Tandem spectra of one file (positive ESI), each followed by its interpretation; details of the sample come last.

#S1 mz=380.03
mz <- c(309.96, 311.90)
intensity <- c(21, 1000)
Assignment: Likely inorganic or metal-containing ion. This scan alone may not settle the call. Eluted at 728 s. Energy setting: 35.

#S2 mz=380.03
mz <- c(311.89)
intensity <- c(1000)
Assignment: Likely inorganic or metal-containing ion. This scan alone may not settle the call. Eluted at 732 s. Energy setting: 35.

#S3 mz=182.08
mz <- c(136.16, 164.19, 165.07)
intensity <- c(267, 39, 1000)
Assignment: The ion is C9H12NO3+. This scan alone may not settle the call. Eluted at 735 s. Energy setting: 35.

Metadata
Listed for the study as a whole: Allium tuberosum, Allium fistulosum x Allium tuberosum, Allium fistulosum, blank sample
Instrument: LTQ-FT (Thermo Fisher Scientific)
Sample metadata: organism: Allium tuberosum; cultivar: Kinumidori; tissue: leaf
Title: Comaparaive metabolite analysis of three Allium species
